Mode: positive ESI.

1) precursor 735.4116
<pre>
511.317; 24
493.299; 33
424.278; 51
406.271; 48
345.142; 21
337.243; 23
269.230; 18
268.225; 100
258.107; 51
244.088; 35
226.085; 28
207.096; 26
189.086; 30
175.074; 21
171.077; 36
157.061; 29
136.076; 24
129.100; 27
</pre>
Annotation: Fragments with one fitting formula: 136.076 C8H10NO+. Elutes at 345 s.

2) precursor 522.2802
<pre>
350.268; 15 C21H36NO3+
338.275; 19
337.271; 100 C21H37O3+
264.239; 5
263.232; 19
245.223; 6 C18H29+
184.070; 16
173.020; 21 C3H10O6P+
155.009; 24 C3H8O5P+
147.115; 5 C11H15+
135.115; 10 C10H15+
133.100; 6 C10H13+
120.965; 6
107.085; 6 C8H11+
106.050; 5 C3H8NO3+
98.984; 24 H4O4P+
95.086; 10 C7H11+
88.040; 9
</pre>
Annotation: Probably LPS 18:2, C24H44NO9P, as [M+H]+. Elutes at 378 s.

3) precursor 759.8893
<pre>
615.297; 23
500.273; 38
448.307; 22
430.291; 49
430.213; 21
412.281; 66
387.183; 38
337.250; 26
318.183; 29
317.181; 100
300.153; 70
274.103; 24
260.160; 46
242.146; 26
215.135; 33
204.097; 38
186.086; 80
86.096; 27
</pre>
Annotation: Fragments with one fitting formula: 86.096 C5H12N+. Elutes at 297 s.

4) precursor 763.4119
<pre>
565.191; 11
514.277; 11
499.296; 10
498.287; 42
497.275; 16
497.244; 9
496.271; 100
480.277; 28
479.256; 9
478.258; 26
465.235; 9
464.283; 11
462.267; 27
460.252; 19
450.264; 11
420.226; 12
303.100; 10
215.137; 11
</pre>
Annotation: Not annotated. Elutes at 262 s.

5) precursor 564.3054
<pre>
564.302; 6 precursor
507.232; 6
506.229; 40 C24H38NNaO7P+ (C4H10 lost)
505.230; 100 C25H39NaO7P+ (C3H9N lost)
461.203; 6 C23H35NaO6P+
359.254; 10
341.178; 4
184.071; 8
171.117; 3
146.980; 44
145.081; 4
136.077; 3
133.098; 5
120.080; 6 C8H10N+
105.113; 5
104.106; 51 C5H14NO+
92.062; 3
86.097; 10 C5H12N+
</pre>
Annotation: Probably LPC 20:5, C28H48NO7P, as [M+Na]+. Elutes at 370 s.

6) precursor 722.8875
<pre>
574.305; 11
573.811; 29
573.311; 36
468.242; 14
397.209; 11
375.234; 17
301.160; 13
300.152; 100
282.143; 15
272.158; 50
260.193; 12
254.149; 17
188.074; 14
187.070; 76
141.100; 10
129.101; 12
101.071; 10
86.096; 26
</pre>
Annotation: Fragments with one fitting formula: 101.071 C4H9N2O+, 86.096 C5H12N+. Elutes at 291 s.

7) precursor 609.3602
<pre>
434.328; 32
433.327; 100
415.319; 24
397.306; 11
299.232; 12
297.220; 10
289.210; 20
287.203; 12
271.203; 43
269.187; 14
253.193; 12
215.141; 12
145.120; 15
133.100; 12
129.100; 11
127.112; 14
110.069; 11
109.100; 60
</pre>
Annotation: Precursor loses C6H8O6 to 433.327. Elutes at 328 s.

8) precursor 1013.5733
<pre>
538.282; 6
517.300; 10
516.300; 39
500.276; 6 C32H38NO4+
499.290; 15
499.194; 5
498.286; 55
482.269; 6
481.279; 19
480.277; 70
480.208; 5
464.262; 16
464.202; 4
463.273; 45
462.269; 100
337.255; 16
283.110; 4
213.161; 4
</pre>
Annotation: Tentative composition C52H89N2O13S2+. Another ion of the same compound would help confirm this. Elutes at 278 s.

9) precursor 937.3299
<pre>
762.297; 4
585.271; 4
522.265; 4
477.172; 4
476.167; 22
475.166; 100
475.095; 6
466.280; 3
465.298; 5
464.277; 28
342.170; 3
300.139; 10
299.135; 50
287.132; 3
229.154; 7 C11H21N2O3+
183.146; 3
159.091; 3
126.016; 5
</pre>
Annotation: Tentatively Bilirubin diglucuronide, C=CC1=C(C)C(=Cc2[nH]c(Cc3[nH]c(C=C4NC(=O)C(C)=C4C=C)c(C)c3CCC(=O)OC3OC(C(=O)O)C(O)C(O)C3O)c(CCC(=O)OC3OC(C(=O)O)C(O)C(O)C3O)c2C)NC1=O or a related isomer (C45H52N4O18, [M+H]+). Elutes at 301 s.
Structure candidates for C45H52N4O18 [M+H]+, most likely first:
- Bilirubin diglucuronide, C=CC1=C(C)C(=Cc2[nH]c(Cc3[nH]c(C=C4NC(=O)C(C)=C4C=C)c(C)c3CCC(=O)OC3OC(C(=O)O)C(O)C(O)C3O)c(CCC(=O)OC3OC(C(=O)O)C(O)C(O)C3O)c2C)NC1=O 0.30
- C=CC1=C(C)C(OC(=O)C2OC(O)C(O)C(O)C2O)=NC1=Cc1[nH]c(Cc2[nH]c(C=C3N=C(OC(=O)C4OC(O)C(O)C(O)C4O)C(C=C)=C3C)c(C)c2CCC(=O)O)c(CCC(=O)O)c1C 0.04
- not listed 0.66

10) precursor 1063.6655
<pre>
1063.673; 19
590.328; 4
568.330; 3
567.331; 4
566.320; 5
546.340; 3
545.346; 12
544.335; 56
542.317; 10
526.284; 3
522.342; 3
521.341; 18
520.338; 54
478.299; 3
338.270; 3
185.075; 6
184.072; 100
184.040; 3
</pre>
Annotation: Tentative composition C52H100N2NaO14P2+. What was isolated is the M+2 isotope of that ion. Elutes at 383 s.

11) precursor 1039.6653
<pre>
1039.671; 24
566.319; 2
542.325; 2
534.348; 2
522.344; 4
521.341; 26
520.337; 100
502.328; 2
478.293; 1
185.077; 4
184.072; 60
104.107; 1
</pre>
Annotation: Tentative composition C52H101N2O14P2+. This scan alone may not settle the call. Some main peaks are unassigned, so the spectrum may be mixed. Elutes at 382 s.

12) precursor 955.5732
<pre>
521.341; 1
520.337; 4
482.322; 2
480.297; 4
479.294; 25
478.290; 100
461.284; 4
460.280; 18
417.239; 2
338.275; 7
337.271; 29 C21H37O3+
306.276; 1
263.237; 1
216.063; 2
184.072; 3
</pre>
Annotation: Tentative composition C46H89N2O14P2+. Elutes at 382 s.

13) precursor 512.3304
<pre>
512.331; 9 precursor
462.273; 9
313.195; 6
221.150; 6
184.072; 100 C5H15NO4P+
149.132; 10 C11H17+
125.000; 24 C2H6O4P+
104.109; 38
104.091; 5
104.049; 8 C7H6N+
94.080; 7
86.091; 6
</pre>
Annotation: A weak lead: LPC 16:0;O, C24H50NO8P, [M+H]+. Elutes at 371 s.

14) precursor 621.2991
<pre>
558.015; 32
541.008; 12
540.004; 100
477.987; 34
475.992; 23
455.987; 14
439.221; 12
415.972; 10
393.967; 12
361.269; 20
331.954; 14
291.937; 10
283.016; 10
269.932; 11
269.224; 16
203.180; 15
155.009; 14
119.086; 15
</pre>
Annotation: Ion formula C29H50O12P+; adduct and structure open. Some main peaks are unassigned, so the spectrum may be mixed. Elutes at 374 s.

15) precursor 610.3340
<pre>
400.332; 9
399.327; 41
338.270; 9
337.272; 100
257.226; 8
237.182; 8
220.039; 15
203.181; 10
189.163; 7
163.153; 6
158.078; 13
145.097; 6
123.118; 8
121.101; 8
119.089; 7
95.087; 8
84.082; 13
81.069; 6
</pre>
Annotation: Fragments with one fitting formula: 163.153 C6H19N4O+, 121.101 C9H13+. Elutes at 373 s.

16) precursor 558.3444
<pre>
504.316; 100 C29H46NO4S+ (3 H2O lost)
397.311; 34
379.300; 83
367.298; 30 C26H39O+
255.208; 29 C19H27+
253.191; 32
250.109; 38 C10H20NO4S+
227.182; 32 C14H27S+
213.164; 55
211.149; 41
185.133; 40 C14H17+
175.149; 32
173.131; 32 C13H17+
161.131; 37 C12H17+
159.117; 59 C12H15+
147.115; 41 C11H15+
126.021; 79 C2H8NO3S+
120.080; 30 C8H10N+
</pre>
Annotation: Ion C29H52NO7S+, likely [M+H]+ of C29H51NO7S; structure open. Class: Steroids and steroid derivatives. Elutes at 295 s.
Structure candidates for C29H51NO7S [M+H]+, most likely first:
- CC(CCCC(C)C1CCC2C3C(O)CC4CC(O)CC(O)C4(C)C3CCC12C)C(=O)NCCS(=O)(=O)O 0.08
- CC(CCCC(C)C1CCC2C3C(O)CC4CC(O)CCC4(C)C3CC(O)C12C)C(=O)NCCS(=O)(=O)O 0.04
- not listed 0.88

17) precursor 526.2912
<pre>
471.149; 6
386.277; 5 C21H41NO3P+
385.271; 14
338.274; 6
293.262; 6
240.099; 5
187.077; 8
186.078; 56
185.075; 35
184.072; 100 C5H15NO4P+
184.040; 6 C11H6NO2+
171.112; 6
125.000; 6 C2H6O4P+
120.085; 6
104.107; 8 C5H14NO+
95.086; 5 C7H11+
93.070; 10 C7H9+
91.054; 5 C7H7+
</pre>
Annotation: Ion formula C27H45NO7P+; adduct and structure open. This scan alone may not settle the call. Elutes at 381 s.

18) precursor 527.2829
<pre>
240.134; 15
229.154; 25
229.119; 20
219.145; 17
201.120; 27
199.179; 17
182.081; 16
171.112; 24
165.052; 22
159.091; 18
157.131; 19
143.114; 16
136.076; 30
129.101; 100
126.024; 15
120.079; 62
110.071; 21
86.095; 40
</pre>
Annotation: Fragments with one fitting formula: 136.076 C8H10NO+, 86.095 C5H12N+. Elutes at 259 s.

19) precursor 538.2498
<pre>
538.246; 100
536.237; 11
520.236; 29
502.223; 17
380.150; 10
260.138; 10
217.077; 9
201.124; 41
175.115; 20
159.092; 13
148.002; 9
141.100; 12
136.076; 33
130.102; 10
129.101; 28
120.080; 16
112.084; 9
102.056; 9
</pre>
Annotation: Precursor loses H2O to 520.236. Fragments with one fitting formula: 136.076 C8H10NO+, 120.080 C8H10N+. Formula candidates: C30H34F2N3O4+, score 0.19; C27H35F3N3O5+, score 0.18. Elutes at 303 s.

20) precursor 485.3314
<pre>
268.225; 15 C16H30NO2+
240.236; 6
218.114; 12 C8H16N3O4+
211.205; 15 C14H27O+
201.083; 12
200.106; 5 C13H14NO+
184.059; 17 C8H10NO4+
183.068; 5
173.088; 4
147.075; 100 C5H11N2O3+
139.096; 3
131.051; 4
130.049; 46 C5H8NO3+
127.150; 5
119.018; 3
101.064; 6
84.079; 4 C5H10N+
84.057; 4
</pre>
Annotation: Ion C24H45N4O6+, likely [M+H]+ of C24H44N4O6; structure open. Elutes at 370 s.
Structure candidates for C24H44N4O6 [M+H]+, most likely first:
- CCCCCCCCCCCCCC(=O)NCC(=O)NC(C)C(=O)NC(CCC(N)=O)C(=O)O 0.49
- not listed 0.51

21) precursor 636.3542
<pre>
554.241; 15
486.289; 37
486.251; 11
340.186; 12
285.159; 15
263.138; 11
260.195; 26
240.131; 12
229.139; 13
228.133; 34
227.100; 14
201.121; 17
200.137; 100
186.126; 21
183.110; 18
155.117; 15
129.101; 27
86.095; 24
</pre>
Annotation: Fragments with one fitting formula: 86.095 C5H12N+. Elutes at 284 s.

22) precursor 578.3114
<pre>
578.311; 23 precursor
560.298; 30 C29H47NNaO6S+ (H2O lost)
544.297; 31
543.293; 35
542.293; 100
525.280; 16
524.275; 71
522.313; 15
504.302; 17
416.299; 20
253.194; 12
230.074; 13
183.144; 12
159.114; 11
148.002; 79
130.090; 13
129.101; 28
120.082; 16
</pre>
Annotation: Tentative composition C29H49NNaO7S+. This scan alone may not settle the call. Elutes at 292 s.

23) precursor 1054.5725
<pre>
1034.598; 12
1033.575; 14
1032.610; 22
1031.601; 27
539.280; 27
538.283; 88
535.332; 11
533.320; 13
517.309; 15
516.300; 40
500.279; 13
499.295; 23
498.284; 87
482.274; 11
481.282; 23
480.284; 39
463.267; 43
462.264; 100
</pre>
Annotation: Ion formula C52H90N2NaO14S2+; adduct and structure open. What was isolated is the M+1 isotope of that ion. Elutes at 277 s.

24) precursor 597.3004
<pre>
338.275; 25
337.272; 100 C21H37O3+
263.235; 8 C18H31O+
261.039; 8 C13H9O6+
201.122; 4
189.163; 5 C14H21+
184.075; 4
177.158; 4
173.017; 5
159.094; 4
155.010; 11 C3H8O5P+
147.114; 5
133.102; 8 C10H13+
129.103; 9
123.120; 4
110.072; 6
109.027; 4 C6H5O2+
98.984; 6 H4O4P+
</pre>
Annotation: A weak lead: LPI 18:2, C27H49O12P, [M+H]+. Elutes at 372 s.

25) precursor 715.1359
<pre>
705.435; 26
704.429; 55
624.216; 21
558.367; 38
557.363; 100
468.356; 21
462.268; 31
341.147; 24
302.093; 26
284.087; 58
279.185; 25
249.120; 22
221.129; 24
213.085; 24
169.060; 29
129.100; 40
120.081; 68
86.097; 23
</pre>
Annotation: Fragments with one fitting formula: 120.081 C8H10N+, 86.097 C5H12N+. Elutes at 282 s.

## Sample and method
Organism or sample type: Mus musculus
MS platform: maXis
Study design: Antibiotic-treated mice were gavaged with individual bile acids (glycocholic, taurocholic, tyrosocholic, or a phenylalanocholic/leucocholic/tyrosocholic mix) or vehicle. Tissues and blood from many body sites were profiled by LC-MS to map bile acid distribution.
Material: duodenum
Background: antibiotic treated (ampicillin, vancomycin, neomycin, metronidazole)
Method: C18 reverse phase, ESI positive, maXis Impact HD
Treatment: gavage of Glycocholic acid
Extract: methanol-water (7:3)
Health: healthy
Study: Antibiotic Mice All Tissue
